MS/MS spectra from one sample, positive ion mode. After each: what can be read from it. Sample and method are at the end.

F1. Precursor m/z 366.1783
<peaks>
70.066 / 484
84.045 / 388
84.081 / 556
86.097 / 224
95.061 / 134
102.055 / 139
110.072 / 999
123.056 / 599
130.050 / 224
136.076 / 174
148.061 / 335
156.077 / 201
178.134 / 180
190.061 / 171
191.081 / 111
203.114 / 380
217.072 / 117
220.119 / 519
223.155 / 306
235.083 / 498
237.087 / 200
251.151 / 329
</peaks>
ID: Fragments with one fitting formula: 156.077 C6H10N3O2+, 136.076 C8H10NO+, 130.050 C5H8NO3+, 123.056 C6H7N2O+, 110.072 C5H8N3+, 102.055 C4H8NO2+, 95.061 C5H7N2+, 86.097 C5H12N+, 84.081 C5H10N+, 84.045 C4H6NO+. Possible markers: 136.076 (tyrosine immonium), 110.072 (histidine immonium), 86.097 (leucine or isoleucine immonium). It comes off at 6.3 min.

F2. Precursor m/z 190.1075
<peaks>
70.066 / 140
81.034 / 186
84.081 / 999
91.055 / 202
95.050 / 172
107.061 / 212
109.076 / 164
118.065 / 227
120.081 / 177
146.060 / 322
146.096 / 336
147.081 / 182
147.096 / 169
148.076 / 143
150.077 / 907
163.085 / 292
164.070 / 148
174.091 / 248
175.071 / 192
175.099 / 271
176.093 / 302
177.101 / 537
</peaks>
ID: Ion formula C8H16NO4+; adduct and structure open. This scan alone may not settle the call. It comes off at 6.3 min.

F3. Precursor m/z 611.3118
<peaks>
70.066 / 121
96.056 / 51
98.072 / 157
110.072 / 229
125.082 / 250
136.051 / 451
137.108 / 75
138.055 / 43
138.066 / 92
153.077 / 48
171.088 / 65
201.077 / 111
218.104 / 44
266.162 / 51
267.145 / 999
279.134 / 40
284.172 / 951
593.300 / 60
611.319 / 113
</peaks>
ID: Fragments with one fitting formula: 171.088 C6H11N4O2+, 138.066 C6H8N3O+, 137.108 C8H13N2+, 125.082 C5H9N4+, 110.072 C5H8N3+, 98.072 C4H8N3+, 96.056 C4H6N3+. Possible markers: 110.072 (histidine immonium). It comes off at 6.4 min.

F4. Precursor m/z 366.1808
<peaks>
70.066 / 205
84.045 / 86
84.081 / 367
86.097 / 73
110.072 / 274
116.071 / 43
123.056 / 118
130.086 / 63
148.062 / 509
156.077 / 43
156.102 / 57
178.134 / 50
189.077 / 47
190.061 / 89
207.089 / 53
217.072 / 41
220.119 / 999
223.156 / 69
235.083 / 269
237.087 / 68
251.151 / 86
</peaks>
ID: Fragments with one fitting formula: 156.102 C8H14NO2+, 148.062 C6H6N5+, 130.086 C6H12NO2+, 123.056 C6H7N2O+, 110.072 C5H8N3+, 86.097 C5H12N+, 84.081 C5H10N+, 84.045 C4H6NO+. Possible markers: 110.072 (histidine immonium), 84.081 (lysine or pipecolate immonium). It comes off at 6.5 min.

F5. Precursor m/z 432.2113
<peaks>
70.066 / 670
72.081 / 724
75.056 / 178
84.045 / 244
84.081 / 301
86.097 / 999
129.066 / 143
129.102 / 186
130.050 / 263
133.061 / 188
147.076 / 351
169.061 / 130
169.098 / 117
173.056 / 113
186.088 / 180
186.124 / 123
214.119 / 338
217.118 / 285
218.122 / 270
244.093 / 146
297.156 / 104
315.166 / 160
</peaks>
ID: Fragments with one fitting formula: 173.056 C6H9N2O4+, 169.098 C8H13N2O2+, 169.061 C7H9N2O3+, 147.076 C5H11N2O3+, 130.050 C5H8NO3+, 129.102 C6H13N2O+, 129.066 C5H9N2O2+, 86.097 C5H12N+, 84.081 C5H10N+, 84.045 C4H6NO+. Possible markers: 86.097 (leucine or isoleucine immonium), 84.081 (lysine or pipecolate immonium), 84.045 (glutamate or glutamine fragment). It comes off at 6.5 min.

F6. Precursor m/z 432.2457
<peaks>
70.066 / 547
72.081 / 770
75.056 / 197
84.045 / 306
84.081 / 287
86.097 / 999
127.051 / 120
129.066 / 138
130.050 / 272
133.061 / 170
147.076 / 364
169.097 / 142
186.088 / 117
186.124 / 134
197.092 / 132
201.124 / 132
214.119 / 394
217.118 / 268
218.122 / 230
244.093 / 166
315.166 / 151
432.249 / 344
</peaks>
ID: Fragments with one fitting formula: 169.097 C8H13N2O2+, 147.076 C5H11N2O3+, 130.050 C5H8NO3+, 129.066 C5H9N2O2+, 127.051 C5H7N2O2+, 86.097 C5H12N+, 84.081 C5H10N+. Possible markers: 86.097 (leucine or isoleucine immonium), 84.081 (lysine or pipecolate immonium). It comes off at 6.5 min.

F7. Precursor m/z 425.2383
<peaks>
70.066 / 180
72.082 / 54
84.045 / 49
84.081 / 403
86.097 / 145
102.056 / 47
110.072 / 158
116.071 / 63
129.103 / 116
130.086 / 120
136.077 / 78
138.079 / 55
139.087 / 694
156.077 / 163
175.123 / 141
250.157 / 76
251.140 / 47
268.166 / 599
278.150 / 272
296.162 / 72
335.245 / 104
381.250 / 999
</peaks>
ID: Precursor loses CO2 to 381.250. Fragments with one fitting formula: 156.077 C6H10N3O2+, 139.087 C7H11N2O+, 130.086 C6H12NO2+, 129.103 C6H13N2O+, 116.071 C5H10NO2+, 110.072 C5H8N3+, 86.097 C5H12N+, 84.081 C5H10N+. Possible markers: 110.072 (histidine immonium), 84.081 (lysine or pipecolate immonium). It comes off at 6.5 min.

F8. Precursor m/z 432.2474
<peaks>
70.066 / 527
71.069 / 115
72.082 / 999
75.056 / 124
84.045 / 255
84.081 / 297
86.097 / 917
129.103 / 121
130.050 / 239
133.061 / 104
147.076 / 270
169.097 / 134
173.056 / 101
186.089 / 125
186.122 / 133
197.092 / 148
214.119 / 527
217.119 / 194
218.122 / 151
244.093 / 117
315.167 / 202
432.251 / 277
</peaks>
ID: Fragments with one fitting formula: 173.056 C6H9N2O4+, 147.076 C5H11N2O3+, 130.050 C5H8NO3+, 129.103 C6H13N2O+, 84.045 C4H6NO+. Possible markers: 84.045 (glutamate or glutamine fragment). It comes off at 6.5 min.

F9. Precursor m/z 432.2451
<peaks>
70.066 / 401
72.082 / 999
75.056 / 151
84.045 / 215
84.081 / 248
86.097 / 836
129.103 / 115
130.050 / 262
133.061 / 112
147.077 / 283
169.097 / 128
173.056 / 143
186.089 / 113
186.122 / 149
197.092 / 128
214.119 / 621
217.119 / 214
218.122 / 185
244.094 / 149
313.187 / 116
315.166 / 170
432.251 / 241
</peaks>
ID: Ion formula probably C18H34N5O7+. This spectrum alone may not be enough to confirm it. Estimated probability 0.64. It comes off at 6.5 min.
Peaks:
- 432.251 C18H34N5O7+ (precursor)
- 315.166 C13H23N4O5+ loss of C5H11NO2
- 313.187 C14H25N4O4+ loss of C4H9NO3
- 244.094 C9H14N3O5+ loss of C9H20N2O2
- 217.119 C9H17N2O4+
- 214.119 C9H16N3O3+
- 197.092 C9H13N2O3+
- 173.056 C6H9N2O4+
- 169.097 C8H13N2O2+
- 147.077 C5H11N2O3+
- 133.061 C4H9N2O3+
- 130.050 C5H8NO3+
- 129.103 C6H13N2O+
- 86.097 C5H12N+
- 84.081 C5H10N+
- 84.045 C4H6NO+
- 75.056 C2H7N2O+
- 72.082 C4H10N+
- 70.066 C4H8N+

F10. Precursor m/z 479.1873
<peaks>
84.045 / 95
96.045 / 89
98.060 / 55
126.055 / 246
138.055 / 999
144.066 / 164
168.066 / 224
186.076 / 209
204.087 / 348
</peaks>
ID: Likely (NAG)(NAM)-None, CC(=O)NC1C(OC2C(CO)OC(O)C(NC(C)=O)C2OC(C)C(=O)O)OC(CO)C(O)C1O or a close isomer (C19H32N2O13, [M+H-H2O]+). Likely class: Organooxygen compounds. Estimated probability 0.82. It comes off at 6.5 min.
Peaks:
- 204.087 C8H14NO5+
- 186.076 C8H12NO4+
- 168.066 C8H10NO3+
- 144.066 C6H10NO3+
- 138.055 C7H8NO2+
- 126.055 C6H8NO2+
- 98.060 C5H8NO+
- 96.045 C5H6NO+
- 84.045 C4H6NO+
Chance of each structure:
- (NAG)(NAM)-None, CC(=O)NC1C(OC2C(CO)OC(O)C(NC(C)=O)C2OC(C)C(=O)O)OC(CO)C(O)C1O as [M+H-H2O]+ 0.24
- (NAG)(anNAM)-None, CC(=O)NC1C(OC2C3COC(O3)C(NC(C)=O)C2OC(C)C(=O)O)OC(CO)C(O)C1O as [M+H]+ 0.07
- beta-MurNAc-(1->4)-GlcpNAc, CC(=O)NC1C(O)OC(CO)C(OC2OC(CO)C(O)C(OC(C)C(=O)O)C2NC(C)=O)C1O as [M+H-H2O]+ 0.07
- CC(=O)NC1C(OC(=O)C(C)OC2C(O)C(CO)OC(O)C2NC(C)=O)OC(CO)C(O)C1O as [M+H-H2O]+ 0.03
- something else 0.59

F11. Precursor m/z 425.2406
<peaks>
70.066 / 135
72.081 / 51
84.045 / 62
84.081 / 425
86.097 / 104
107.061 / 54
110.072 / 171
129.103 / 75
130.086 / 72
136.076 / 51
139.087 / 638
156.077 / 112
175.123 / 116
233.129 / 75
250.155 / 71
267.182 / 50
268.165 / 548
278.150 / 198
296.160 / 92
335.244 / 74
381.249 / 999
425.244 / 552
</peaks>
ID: Fragments with one fitting formula: 156.077 C6H10N3O2+, 139.087 C7H11N2O+, 136.076 C8H10NO+, 130.086 C6H12NO2+, 129.103 C6H13N2O+, 110.072 C5H8N3+, 107.061 C6H7N2+, 86.097 C5H12N+, 84.081 C5H10N+, 84.045 C4H6NO+. Possible markers: 110.072 (histidine immonium), 84.081 (lysine or pipecolate immonium). It comes off at 6.5 min.

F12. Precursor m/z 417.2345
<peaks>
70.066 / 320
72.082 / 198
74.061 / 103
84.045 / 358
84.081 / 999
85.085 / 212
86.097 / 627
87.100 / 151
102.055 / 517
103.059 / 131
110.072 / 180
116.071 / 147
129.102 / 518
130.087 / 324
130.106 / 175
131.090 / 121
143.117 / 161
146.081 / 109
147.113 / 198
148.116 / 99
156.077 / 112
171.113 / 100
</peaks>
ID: Ion formula probably C18H33N4O7+. This spectrum alone may not be enough to confirm it. Estimated probability 0.59. It comes off at 6.5 min.
Peaks:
- 171.113 C8H15N2O2+
- 156.077 C6H10N3O2+
- 147.113 C6H15N2O2+
- 146.081 C6H12NO3+
- 143.117 C7H15N2O+
- 130.087 C6H12NO2+
- 129.102 C6H13N2O+
- 116.071 C5H10NO2+
- 110.072 C5H8N3+
- 102.055 C4H8NO2+
- 86.097 C5H12N+
- 84.081 C5H10N+
- 84.045 C4H6NO+
- 74.061 C3H8NO+
- 72.082 C4H10N+
- 70.066 C4H8N+

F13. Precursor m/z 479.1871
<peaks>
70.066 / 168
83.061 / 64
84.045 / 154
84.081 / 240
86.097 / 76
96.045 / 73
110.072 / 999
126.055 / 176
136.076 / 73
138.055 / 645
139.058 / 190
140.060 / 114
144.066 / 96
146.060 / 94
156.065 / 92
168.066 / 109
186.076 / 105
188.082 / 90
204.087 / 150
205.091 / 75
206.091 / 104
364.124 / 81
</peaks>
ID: Ion C19H31N2O12+, likely [M+H]+ of C19H30N2O12; structure open. Estimated probability 0.76. It comes off at 6.5 min.
Peaks:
- 364.124 C14H22NO10+ loss of C5H9NO2
- 204.087 C8H14NO5+
- 186.076 C8H12NO4+
- 168.066 C8H10NO3+
- 156.065 C7H10NO3+
- 146.060 C9H8NO+
- 144.066 C6H10NO3+
- 138.055 C7H8NO2+
- 136.076 C8H10NO+
- 126.055 C6H8NO2+
- 96.045 C5H6NO+
- 86.097 C5H12N+
- 84.081 C5H10N+
- 84.045 C4H6NO+
- 83.061 C4H7N2+
- 70.066 C4H8N+

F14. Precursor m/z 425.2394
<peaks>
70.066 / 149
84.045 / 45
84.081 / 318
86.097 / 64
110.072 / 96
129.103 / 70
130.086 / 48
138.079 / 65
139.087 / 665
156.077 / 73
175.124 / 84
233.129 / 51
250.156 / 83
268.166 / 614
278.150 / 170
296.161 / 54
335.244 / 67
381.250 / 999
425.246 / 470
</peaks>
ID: Ion C20H33N4O6+, likely [M+H]+ of C20H32N4O6; structure open. Estimated probability 0.78. It comes off at 6.6 min.
Peaks:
- 381.250 C19H33N4O4+ loss of CO2
- 335.244 C18H31N4O2+ loss of C2H2O4
- 296.161 C14H22N3O4+ loss of C6H11NO2
- 278.150 C14H20N3O3+ loss of C6H13NO3
- 268.166 C13H22N3O3+ loss of C7H11NO3
- 250.156 C13H20N3O2+ loss of C7H13NO4
- 233.129 C13H17N2O2+ loss of C7H16N2O4
- 175.124 C11H15N2+
- 156.077 C6H10N3O2+
- 139.087 C7H11N2O+
- 130.086 C6H12NO2+
- 129.103 C6H13N2O+
- 110.072 C5H8N3+
- 86.097 C5H12N+
- 84.081 C5H10N+
- 84.045 C4H6NO+
- 70.066 C4H8N+

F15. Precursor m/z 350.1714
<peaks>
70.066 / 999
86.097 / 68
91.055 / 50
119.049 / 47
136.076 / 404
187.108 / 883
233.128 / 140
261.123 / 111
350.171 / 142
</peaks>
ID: Tentatively Tyr-Pro-Ala, CC(NC(=O)C1CCCN1C(=O)C(N)Cc1ccc(O)cc1)C(=O)O or a related isomer (C17H23N3O5, [M+H]+). Estimated probability 0.64. It comes off at 6.6 min.
Peaks:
- 350.171 C17H24N3O5+ (precursor)
- 261.123 C14H17N2O3+ loss of C3H7NO2
- 233.128 C13H17N2O2+ loss of C4H7NO3
- 187.108 C8H15N2O3+ loss of C9H9NO2
- 136.076 C8H10NO+
- 119.049 C8H7O+
- 91.055 C7H7+
- 86.097 C5H12N+
- 70.066 C4H8N+
Chance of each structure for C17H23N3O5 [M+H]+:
- Tyr-Pro-Ala, CC(NC(=O)C1CCCN1C(=O)C(N)Cc1ccc(O)cc1)C(=O)O 0.64
- something else 0.36

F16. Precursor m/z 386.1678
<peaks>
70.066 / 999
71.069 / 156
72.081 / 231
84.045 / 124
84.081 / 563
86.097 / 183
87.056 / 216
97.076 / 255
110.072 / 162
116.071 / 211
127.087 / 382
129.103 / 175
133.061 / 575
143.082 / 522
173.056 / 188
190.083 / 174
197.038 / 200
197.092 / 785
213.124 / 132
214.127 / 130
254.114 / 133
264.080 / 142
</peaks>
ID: Fragments with one fitting formula: 173.056 C6H9N2O4+, 143.082 C6H11N2O2+, 129.103 C6H13N2O+, 127.087 C6H11N2O+, 116.071 C5H10NO2+, 110.072 C5H8N3+, 97.076 C5H9N2+, 87.056 C3H7N2O+, 86.097 C5H12N+, 84.081 C5H10N+. Possible markers: 110.072 (histidine immonium), 86.097 (leucine or isoleucine immonium), 84.081 (lysine or pipecolate immonium). It comes off at 6.7 min.

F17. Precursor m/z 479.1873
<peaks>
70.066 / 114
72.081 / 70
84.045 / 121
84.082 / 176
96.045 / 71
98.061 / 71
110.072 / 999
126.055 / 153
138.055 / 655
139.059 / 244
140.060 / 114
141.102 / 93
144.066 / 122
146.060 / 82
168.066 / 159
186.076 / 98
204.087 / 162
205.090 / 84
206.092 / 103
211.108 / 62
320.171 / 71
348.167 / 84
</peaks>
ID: Ion C19H31N2O12+, likely [M+H]+ of C19H30N2O12; structure open. Estimated probability 0.76. It comes off at 6.7 min.
Peaks:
- 348.167 C15H26NO8+ loss of C4H5NO4
- 320.171 C14H26NO7+ loss of C5H5NO5
- 211.108 C10H15N2O3+
- 204.087 C8H14NO5+
- 186.076 C8H12NO4+
- 168.066 C8H10NO3+
- 146.060 C9H8NO+
- 144.066 C6H10NO3+
- 141.102 C7H13N2O+
- 138.055 C7H8NO2+
- 126.055 C6H8NO2+
- 98.061 C5H8NO+
- 96.045 C5H6NO+
- 84.082 C5H10N+
- 84.045 C4H6NO+
- 72.081 C4H10N+
- 70.066 C4H8N+

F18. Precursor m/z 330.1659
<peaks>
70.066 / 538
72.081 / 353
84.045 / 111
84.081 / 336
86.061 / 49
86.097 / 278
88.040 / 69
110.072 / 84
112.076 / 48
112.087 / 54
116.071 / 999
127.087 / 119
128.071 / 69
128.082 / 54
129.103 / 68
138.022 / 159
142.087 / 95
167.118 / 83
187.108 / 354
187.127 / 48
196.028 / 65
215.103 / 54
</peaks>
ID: Ion formula probably C14H24N3O6+. This ion alone may not settle the call. Estimated probability 0.73. It comes off at 6.8 min.
Peaks:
- 215.103 C9H15N2O4+ loss of C5H9NO2
- 187.108 C8H15N2O3+ loss of C6H9NO3
- 167.118 C9H15N2O+ loss of C5H9NO5
- 142.087 C7H12NO2+ loss of C7H12N2O4
- 129.103 C6H13N2O+
- 128.082 C5H10N3O+
- 128.071 C6H10NO2+
- 127.087 C6H11N2O+
- 116.071 C5H10NO2+
- 112.087 C5H10N3+
- 112.076 C6H10NO+
- 110.072 C5H8N3+
- 88.040 C3H6NO2+
- 86.097 C5H12N+
- 86.061 C4H8NO+
- 84.081 C5H10N+
- 84.045 C4H6NO+
- 72.081 C4H10N+
- 70.066 C4H8N+

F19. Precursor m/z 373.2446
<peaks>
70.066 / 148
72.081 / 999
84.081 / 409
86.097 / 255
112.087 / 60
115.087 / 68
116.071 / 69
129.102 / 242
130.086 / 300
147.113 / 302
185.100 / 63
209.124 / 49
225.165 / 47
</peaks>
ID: Ion C17H33N4O5+, likely [M+H]+ of C17H32N4O5; structure open. Likely class: Polypeptides. Estimated probability 0.88. It comes off at 6.8 min.
Peaks:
- 147.113 C6H15N2O2+
- 130.086 C6H12NO2+
- 129.102 C6H13N2O+
- 116.071 C5H10NO2+
- 115.087 C5H11N2O+
- 112.087 C5H10N3+
- 86.097 C5H12N+
- 84.081 C5H10N+
- 72.081 C4H10N+
- 70.066 C4H8N+

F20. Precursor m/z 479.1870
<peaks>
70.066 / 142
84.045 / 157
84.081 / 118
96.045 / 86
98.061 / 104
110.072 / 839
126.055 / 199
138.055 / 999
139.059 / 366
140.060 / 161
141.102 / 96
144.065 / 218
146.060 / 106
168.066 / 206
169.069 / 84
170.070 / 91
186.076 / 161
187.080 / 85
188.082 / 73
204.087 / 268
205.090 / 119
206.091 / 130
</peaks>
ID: Likely (NAG)(NAM)-None, CC(=O)NC1C(OC2C(CO)OC(O)C(NC(C)=O)C2OC(C)C(=O)O)OC(CO)C(O)C1O or a close isomer (C19H32N2O13, [M+H-H2O]+). Likely class: Organooxygen compounds. Estimated probability 0.74. It comes off at 6.9 min.
Peaks:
- 204.087 C8H14NO5+
- 186.076 C8H12NO4+
- 168.066 C8H10NO3+
- 146.060 C9H8NO+
- 144.065 C6H10NO3+
- 141.102 C7H13N2O+
- 138.055 C7H8NO2+
- 126.055 C6H8NO2+
- 98.061 C5H8NO+
- 96.045 C5H6NO+
- 84.081 C5H10N+
- 84.045 C4H6NO+
- 70.066 C4H8N+
Chance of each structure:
- (NAG)(NAM)-None, CC(=O)NC1C(OC2C(CO)OC(O)C(NC(C)=O)C2OC(C)C(=O)O)OC(CO)C(O)C1O as [M+H-H2O]+ 0.07
- (NAG)(anNAM)-None, CC(=O)NC1C(OC2C3COC(O3)C(NC(C)=O)C2OC(C)C(=O)O)OC(CO)C(O)C1O as [M+H]+ 0.04
- something else 0.89

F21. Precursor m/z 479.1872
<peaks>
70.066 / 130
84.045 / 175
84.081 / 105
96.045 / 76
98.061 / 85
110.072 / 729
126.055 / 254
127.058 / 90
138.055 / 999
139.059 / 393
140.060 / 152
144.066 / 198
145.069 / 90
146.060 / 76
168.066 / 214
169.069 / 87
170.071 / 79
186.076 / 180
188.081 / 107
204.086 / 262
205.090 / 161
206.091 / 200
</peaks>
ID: Likely (NAG)(NAM)-None, CC(=O)NC1C(OC2C(CO)OC(O)C(NC(C)=O)C2OC(C)C(=O)O)OC(CO)C(O)C1O or a close isomer (C19H32N2O13, [M+H-H2O]+). Likely class: Organooxygen compounds. Estimated probability 0.75. It comes off at 6.9 min.
Peaks:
- 205.090 C15H11N+•
- 204.086 C8H14NO5+
- 186.076 C8H12NO4+
- 168.066 C8H10NO3+
- 146.060 C9H8NO+
- 144.066 C6H10NO3+
- 138.055 C7H8NO2+
- 126.055 C6H8NO2+
- 98.061 C5H8NO+
- 96.045 C5H6NO+
- 84.081 C5H10N+
- 84.045 C4H6NO+
- 70.066 C4H8N+
Chance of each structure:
- (NAG)(NAM)-None, CC(=O)NC1C(OC2C(CO)OC(O)C(NC(C)=O)C2OC(C)C(=O)O)OC(CO)C(O)C1O as [M+H-H2O]+ 0.07
- (NAG)(anNAM)-None, CC(=O)NC1C(OC2C3COC(O3)C(NC(C)=O)C2OC(C)C(=O)O)OC(CO)C(O)C1O as [M+H]+ 0.04
- something else 0.89

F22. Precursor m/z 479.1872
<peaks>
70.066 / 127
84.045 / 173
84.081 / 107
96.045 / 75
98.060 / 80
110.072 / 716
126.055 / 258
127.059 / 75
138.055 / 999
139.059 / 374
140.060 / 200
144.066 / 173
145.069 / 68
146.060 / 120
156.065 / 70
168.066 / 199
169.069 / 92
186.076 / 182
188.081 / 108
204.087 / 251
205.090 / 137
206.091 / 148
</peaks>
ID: Likely (NAG)(NAM)-None, CC(=O)NC1C(OC2C(CO)OC(O)C(NC(C)=O)C2OC(C)C(=O)O)OC(CO)C(O)C1O or a close isomer (C19H32N2O13, [M+H-H2O]+). Likely class: Organooxygen compounds. Estimated probability 0.75. It comes off at 6.9 min.
Peaks:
- 204.087 C8H14NO5+
- 186.076 C8H12NO4+
- 168.066 C8H10NO3+
- 156.065 C7H10NO3+
- 146.060 C9H8NO+
- 144.066 C6H10NO3+
- 138.055 C7H8NO2+
- 126.055 C6H8NO2+
- 98.060 C5H8NO+
- 96.045 C5H6NO+
- 84.081 C5H10N+
- 84.045 C4H6NO+
- 70.066 C4H8N+
Chance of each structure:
- (NAG)(NAM)-None, CC(=O)NC1C(OC2C(CO)OC(O)C(NC(C)=O)C2OC(C)C(=O)O)OC(CO)C(O)C1O as [M+H-H2O]+ 0.07
- (NAG)(anNAM)-None, CC(=O)NC1C(OC2C3COC(O3)C(NC(C)=O)C2OC(C)C(=O)O)OC(CO)C(O)C1O as [M+H]+ 0.04
- something else 0.89

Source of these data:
Organism or sample type: Streptomyces cattleya
Acquired on: Q Exactive
Extract: methanol
Genotype: wild type
Medium: R5A
Dataset: Comparative genomics metabolomics analysis of Streptomyces species
